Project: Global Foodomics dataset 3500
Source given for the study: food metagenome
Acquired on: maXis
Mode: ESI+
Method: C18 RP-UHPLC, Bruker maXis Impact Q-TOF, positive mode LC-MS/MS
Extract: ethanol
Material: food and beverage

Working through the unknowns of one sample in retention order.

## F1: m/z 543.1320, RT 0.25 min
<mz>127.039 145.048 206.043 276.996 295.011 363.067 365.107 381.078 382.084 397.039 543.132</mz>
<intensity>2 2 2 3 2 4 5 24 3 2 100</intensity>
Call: C21H28NaO15+; most likely C21H28O15 as [M+Na]+. No structure assigned.
Peaks:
  543.132 = C21H28NaO15+ precursor
  365.107 = C14H21O11+ loss of C7H7NaO4
  363.067 = C15H16NaO9+ loss of C6H12O6
  145.048 = C6H9O4+
  127.039 = C6H7O3+

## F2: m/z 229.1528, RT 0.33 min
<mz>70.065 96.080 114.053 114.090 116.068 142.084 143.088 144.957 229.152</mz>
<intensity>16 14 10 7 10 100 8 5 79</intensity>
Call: Tentatively Tmap, CC(C(=O)N1CCCC1C(=O)[O-])[N+](C)(C)C (C11H21N2O3, [M]+).
Peaks:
  229.152 = C11H21N2O3+ precursor
  142.084 = C7H12NO2+ loss of C4H9NO
  116.068 = C5H10NO2+ loss of C6H11NO
  114.090 = C6H12NO+ loss of C5H9NO2
  114.053 = C5H8NO2+ loss of C6H13NO
  96.080 = C6H10N+ loss of C5H11NO3
  70.065 = C4H8N+ loss of C7H13NO3
Chance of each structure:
  Tmap, CC(C(=O)N1CCCC1C(=O)[O-])[N+](C)(C)C as [M]+: 0.68
  C[N+](C)(C)CCC(=O)N1CCCC1C(=O)O as [M]+ (in silico): 0.03
  not listed: 0.29

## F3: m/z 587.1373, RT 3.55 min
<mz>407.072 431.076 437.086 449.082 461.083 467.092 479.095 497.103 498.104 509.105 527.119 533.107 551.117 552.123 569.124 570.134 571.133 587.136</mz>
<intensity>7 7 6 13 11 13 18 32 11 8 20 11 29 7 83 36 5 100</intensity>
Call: Tentatively Schaftoside, O=c1cc(-c2ccc(O)cc2)oc2c(C3OCC(O)C(O)C3O)c(O)c(C3OC(CO)C(O)C(O)C3O)c(O)c12 (C26H28O14, [M+Na]+). Likely class: Flavonoids.
Peaks:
  587.136 = C26H28NaO14+ precursor
  569.124 = C26H26NaO13+ loss of H2O
  407.072 = C20H16NaO8+ loss of C6H12O6
Chance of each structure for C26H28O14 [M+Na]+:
  Schaftoside, O=c1cc(-c2ccc(O)cc2)oc2c(C3OCC(O)C(O)C3O)c(O)c(C3OC(CO)C(O)C(O)C3O)c(O)c12: 0.60
  Isoschaftoside, O=c1cc(-c2ccc(O)cc2)oc2c(C3OC(CO)C(O)C(O)C3O)c(O)c(C3OCC(O)C(O)C3O)c(O)c12: 0.11
  COc1ccc(-c2cc(=O)c3c(O)c(C4OCC(O)C(O)C4O)c(O)c(C4OCC(O)C(O)C4O)c3o2)cc1O: 0.03
  not listed: 0.26

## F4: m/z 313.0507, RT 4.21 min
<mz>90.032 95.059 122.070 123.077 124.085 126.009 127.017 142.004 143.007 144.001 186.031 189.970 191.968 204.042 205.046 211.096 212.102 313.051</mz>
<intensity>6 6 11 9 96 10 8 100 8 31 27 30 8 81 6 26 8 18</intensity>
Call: Tentatively Cc1cc(C)nc(NS(=O)(=O)c2ccc(N)c(Cl)c2)n1 (C12H13ClN4O2S, [M+H]+). Likely class: Benzene and substituted derivatives.
Peaks:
  313.051 = C12H14ClN4O2S+ precursor
  211.096 = C12H11N4+ loss of H3ClO2S
  189.970 = C6H5ClNO2S+ loss of C6H9N3
  142.004 = C6H5ClNO+ loss of C6H9N3OS
  126.009 = C6H5ClN+ loss of C6H9N3O2S
  124.085 = C6H10N3+ loss of C6H4ClNO2S
  122.070 = C6H8N3+ loss of C6H6ClNO2S
  95.059 = C5H7N2+
  90.032 = C6H4N+
Chance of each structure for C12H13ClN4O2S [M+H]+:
  Cc1cc(C)nc(NS(=O)(=O)c2ccc(N)c(Cl)c2)n1: 0.65
  Cc1cc(C)nc(NS(=O)(=O)c2ccc(N)cc2Cl)n1: 0.05
  not listed: 0.30

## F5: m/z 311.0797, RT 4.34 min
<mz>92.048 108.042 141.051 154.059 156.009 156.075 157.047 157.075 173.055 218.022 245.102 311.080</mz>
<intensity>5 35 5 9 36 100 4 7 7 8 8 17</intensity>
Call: Likely Sulfadimethoxine, COc1cc(NS(=O)(=O)c2ccc(N)cc2)nc(OC)n1 (C12H14N4O4S, [M+H]+). Likely class: Benzene and substituted derivatives.
Peaks:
  311.080 = C12H15N4O4S+ precursor
  245.102 = C12H13N4O2+ loss of H2O2S
  218.022 = C6H8N3O4S+ (*S(=O)(=O)Nc1cc(OC)nc(OC)n1)
  173.055 = C6H9N2O4+ loss of C6H6N2S
  157.075 = C10H9N2+ loss of C2H6N2O4S
  156.075 = C6H10N3O2+ (*Nc1cc(OC)nc(OC)n1)
  154.059 = C6H8N3O2+ (*Nc1cc(OC)nc(OC)n1)
  92.048 = C6H6N+ (*c1ccc(N)cc1)
Chance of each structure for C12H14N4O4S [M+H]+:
  Sulfadimethoxine, COc1cc(NS(=O)(=O)c2ccc(N)cc2)nc(OC)n1: 0.78
  sulphamoprine, COc1cc(OC)nc(NS(=O)(=O)c2ccc(N)cc2)n1: 0.09
  Sulfadoxine, COc1ncnc(NS(=O)(=O)c2ccc(N)cc2)c1OC: 0.05
  not listed: 0.08

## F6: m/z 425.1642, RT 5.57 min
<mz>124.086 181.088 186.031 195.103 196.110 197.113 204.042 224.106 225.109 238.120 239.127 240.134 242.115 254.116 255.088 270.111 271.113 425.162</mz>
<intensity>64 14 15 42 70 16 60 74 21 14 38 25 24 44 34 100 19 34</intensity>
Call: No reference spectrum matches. Formula candidates: C22H25N4O3S+, score 0.22.

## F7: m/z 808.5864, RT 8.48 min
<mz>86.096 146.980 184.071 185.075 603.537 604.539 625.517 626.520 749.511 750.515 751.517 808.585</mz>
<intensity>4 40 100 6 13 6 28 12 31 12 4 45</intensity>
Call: A weak lead: PC 38:5, C46H82NO8P, [M+H]+. This scan alone may not settle the call.
Peaks:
  808.585 = C46H83NO8P+ precursor
  749.511 = C43H74O8P+ loss of C3H9N
  184.071 = C5H15NO4P+
  86.096 = C5H12N+

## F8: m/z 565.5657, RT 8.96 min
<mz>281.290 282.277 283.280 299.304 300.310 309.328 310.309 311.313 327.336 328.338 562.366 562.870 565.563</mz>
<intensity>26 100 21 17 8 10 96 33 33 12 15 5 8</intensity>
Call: Tentatively N-[2-(hexadecanoylamino)ethyl]octadecanamide, CCCCCCCCCCCCCCCCCC(=O)NCCNC(=O)CCCCCCCCCCCCCCC or a related isomer (C36H72N2O2, [M+H]+).
Peaks:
  565.563 = C36H73N2O2+ precursor
  327.336 = C20H43N2O+
  310.309 = C20H40NO+
  299.304 = C18H39N2O+
  282.277 = C18H36NO+
Chance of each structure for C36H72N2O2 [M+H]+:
  N-[2-(hexadecanoylamino)ethyl]octadecanamide, CCCCCCCCCCCCCCCCCC(=O)NCCNC(=O)CCCCCCCCCCCCCCC: 0.43
  not listed: 0.57

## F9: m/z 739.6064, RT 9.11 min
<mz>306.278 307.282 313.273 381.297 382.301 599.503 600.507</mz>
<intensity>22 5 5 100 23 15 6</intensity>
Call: Ion formula probably C42H84NaO8+.
Peaks:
  313.273 = C19H37O3+

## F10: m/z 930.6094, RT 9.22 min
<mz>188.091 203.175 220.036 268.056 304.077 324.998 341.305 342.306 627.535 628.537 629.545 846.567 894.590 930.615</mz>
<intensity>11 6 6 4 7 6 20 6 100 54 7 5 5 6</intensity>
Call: C49H89NO13P+; most likely C49H88NO13P as [M+H]+. No structure assigned. Likely class: Glycerophospholipids. This scan alone may not settle the call.
Peaks:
  629.545 = C41H73O4+
  628.537 = C37H75NO4P+
  627.535 = C41H71O4+
  188.091 = C8H14NO4+
Chance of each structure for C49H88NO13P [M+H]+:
  CCCCCC=CCC=CCC=CCC=CCCCC(=O)OC(COC(=O)CCCCCCCCCCCCCCCCC)COP(=O)(O)OCCNCC1(O)OCC(O)C(O)C1O: 0.30
  not listed: 0.70

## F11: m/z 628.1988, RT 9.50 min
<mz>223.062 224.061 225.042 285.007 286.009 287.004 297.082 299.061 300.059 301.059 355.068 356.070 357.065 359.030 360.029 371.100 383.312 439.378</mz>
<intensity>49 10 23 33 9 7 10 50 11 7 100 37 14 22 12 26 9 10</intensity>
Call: Likely siloxane background ion. This scan alone may not settle the call.

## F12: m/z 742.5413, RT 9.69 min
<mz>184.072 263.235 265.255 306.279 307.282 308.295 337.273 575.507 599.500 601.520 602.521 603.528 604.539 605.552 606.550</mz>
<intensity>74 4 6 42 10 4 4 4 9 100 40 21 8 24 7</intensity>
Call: Ion formula C41H77NO8P+; adduct and structure open. Likely class: Glycerophospholipids.
Peaks:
  603.528 = C39H71O4+ loss of C2H6NO4P
  599.500 = C39H67O4+ loss of C2H10NO4P
  337.273 = C21H37O3+
  306.279 = C20H36NO+
  263.235 = C18H31O+
  184.072 = C5H15NO4P+

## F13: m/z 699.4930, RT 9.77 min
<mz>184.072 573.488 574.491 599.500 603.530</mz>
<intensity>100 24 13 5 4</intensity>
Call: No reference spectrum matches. Formula candidates: C39H72O8P+, score 0.16.

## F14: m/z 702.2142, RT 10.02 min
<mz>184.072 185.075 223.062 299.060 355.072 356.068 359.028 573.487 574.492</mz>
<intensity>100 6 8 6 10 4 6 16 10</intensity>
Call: Likely siloxane background ion.

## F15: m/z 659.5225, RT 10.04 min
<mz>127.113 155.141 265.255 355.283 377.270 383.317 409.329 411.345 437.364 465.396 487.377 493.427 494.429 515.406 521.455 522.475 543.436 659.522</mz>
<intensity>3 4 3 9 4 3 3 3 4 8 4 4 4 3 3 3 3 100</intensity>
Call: Ion formula probably C39H72NaO6+.
Peaks:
  659.522 = C39H72NaO6+ precursor
  543.436 = C33H60NaO4+ loss of C6H12O2
  521.455 = C33H61O4+ loss of C6H11NaO2
  515.406 = C31H56NaO4+ loss of C8H16O2
  355.283 = C21H39O4+
  155.141 = C10H19O+

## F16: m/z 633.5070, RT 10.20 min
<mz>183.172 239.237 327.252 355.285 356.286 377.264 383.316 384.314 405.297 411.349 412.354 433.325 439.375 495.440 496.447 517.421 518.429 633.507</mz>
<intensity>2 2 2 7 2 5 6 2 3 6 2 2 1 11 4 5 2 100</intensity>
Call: C37H70NaO6+; most likely C37H70O6 as [M+Na]+. No structure assigned. Likely class: Glycerolipids.
Peaks:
  633.507 = C37H70NaO6+ precursor
  517.421 = C31H58NaO4+ loss of C6H12O2
  495.440 = C31H59O4+ loss of C6H11NaO2
  433.325 = C25H46NaO4+
  405.297 = C23H42NaO4+
  377.264 = C21H38NaO4+
  327.252 = C19H35O4+
  239.237 = C16H31O+
  183.172 = C12H23O+

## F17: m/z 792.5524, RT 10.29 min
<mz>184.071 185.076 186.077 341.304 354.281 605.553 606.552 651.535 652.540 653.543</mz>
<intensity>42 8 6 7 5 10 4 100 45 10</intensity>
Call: Ion formula C45H79NO8P+; adduct and structure open.

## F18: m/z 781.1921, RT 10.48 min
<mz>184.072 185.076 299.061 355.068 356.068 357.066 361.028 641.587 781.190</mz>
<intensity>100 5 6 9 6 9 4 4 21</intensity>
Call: Likely siloxane background ion. This scan alone may not settle the call.

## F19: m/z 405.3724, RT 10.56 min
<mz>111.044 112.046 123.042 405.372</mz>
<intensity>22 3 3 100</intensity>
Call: Tentatively 5-henicosylbenzene-1,3-diol, CCCCCCCCCCCCCCCCCCCCCc1cc(O)cc(O)c1 or a related isomer (C27H48O2, [M+H]+). Likely class: Phenols.
Peaks:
  405.372 = C27H49O2+ precursor
  123.042 = C7H7O2+
  111.044 = C6H7O2+
Chance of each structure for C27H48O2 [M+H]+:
  5-henicosylbenzene-1,3-diol, CCCCCCCCCCCCCCCCCCCCCc1cc(O)cc(O)c1: 0.55
  3-henicosoxyphenol, CCCCCCCCCCCCCCCCCCCCCOc1cccc(O)c1: 0.04
  4-henicosoxyphenol, CCCCCCCCCCCCCCCCCCCCCOc1ccc(O)cc1: 0.04
  not listed: 0.37

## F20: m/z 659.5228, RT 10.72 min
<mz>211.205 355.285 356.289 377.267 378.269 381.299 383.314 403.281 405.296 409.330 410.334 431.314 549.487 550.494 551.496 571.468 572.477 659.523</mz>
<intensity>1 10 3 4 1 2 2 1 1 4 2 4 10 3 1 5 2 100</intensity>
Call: Ion formula C39H72NaO6+; adduct and structure open. Likely class: Glycerolipids.
Peaks:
  659.523 = C39H72NaO6+ precursor
  549.487 = C35H65O4+ loss of C4H7NaO2
  409.330 = C25H45O4+
  403.281 = C23H40NaO4+
  383.314 = C23H43O4+
  381.299 = C23H41O4+
  377.267 = C23H37O4+
  211.205 = C14H27O+

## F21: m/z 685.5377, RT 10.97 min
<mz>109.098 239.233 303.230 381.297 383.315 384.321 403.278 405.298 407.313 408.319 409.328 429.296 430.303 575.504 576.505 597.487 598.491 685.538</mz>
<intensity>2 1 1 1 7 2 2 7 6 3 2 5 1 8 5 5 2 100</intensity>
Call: Ion formula C41H74NaO6+; adduct and structure open.
Peaks:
  685.538 = C41H74NaO6+ precursor
  597.487 = C39H65O4+ loss of C2H9NaO2
  429.296 = C25H42NaO4+
  405.298 = C25H41O4+
  383.315 = C23H43O4+
  303.230 = C20H31O2+
  239.233 = C16H31O+

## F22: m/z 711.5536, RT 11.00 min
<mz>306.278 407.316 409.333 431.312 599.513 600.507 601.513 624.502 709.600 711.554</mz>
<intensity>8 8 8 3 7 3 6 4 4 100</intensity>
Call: Ion formula probably C43H76NaO6+.
Peaks:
  711.554 = C43H76NaO6+ precursor
  407.316 = C25H43O4+

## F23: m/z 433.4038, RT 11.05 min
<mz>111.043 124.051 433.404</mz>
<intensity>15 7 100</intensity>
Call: Tentatively 5-Tricosyl-1,3-benzenediol, CCCCCCCCCCCCCCCCCCCCCCCc1cc(O)cc(O)c1 or a related isomer (C29H52O2, [M+H]+). Likely class: Phenols. This scan alone may not settle the call.
Peaks:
  433.404 = C29H53O2+ precursor
  111.043 = C6H7O2+
Chance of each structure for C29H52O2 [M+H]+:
  5-Tricosyl-1,3-benzenediol, CCCCCCCCCCCCCCCCCCCCCCCc1cc(O)cc(O)c1: 0.69
  not listed: 0.31

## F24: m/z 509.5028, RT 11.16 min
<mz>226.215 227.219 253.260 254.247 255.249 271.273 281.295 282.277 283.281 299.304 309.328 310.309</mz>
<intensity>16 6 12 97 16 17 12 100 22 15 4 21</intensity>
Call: Tentatively N-[2-(tetradecanoylamino)ethyl]hexadecanamide, CCCCCCCCCCCCCCCC(=O)NCCNC(=O)CCCCCCCCCCCCC or a related isomer (C32H64N2O2, [M+H]+). Likely class: Fatty Acyls.
Peaks:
  310.309 = C20H40NO+ loss of C12H25NO
  299.304 = C18H39N2O+
  282.277 = C18H36NO+
  281.295 = C18H37N2+
  271.273 = C16H35N2O+
  254.247 = C16H32NO+
  253.260 = C16H33N2+
  226.215 = C14H28NO+
Chance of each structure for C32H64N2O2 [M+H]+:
  N-[2-(tetradecanoylamino)ethyl]hexadecanamide, CCCCCCCCCCCCCCCC(=O)NCCNC(=O)CCCCCCCCCCCCC: 0.50
  not listed: 0.50

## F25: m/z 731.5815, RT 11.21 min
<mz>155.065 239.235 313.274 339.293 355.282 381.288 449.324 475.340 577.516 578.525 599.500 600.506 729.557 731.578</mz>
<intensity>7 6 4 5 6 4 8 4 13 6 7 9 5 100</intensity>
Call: Ion formula probably C43H80NaO7+.
Peaks:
  731.578 = C43H80NaO7+ precursor
  599.500 = C37H68NaO4+ loss of C6H12O3
  475.340 = C27H48NaO5+
  449.324 = C27H45O5+
  313.274 = C19H37O3+
  239.235 = C16H31O+
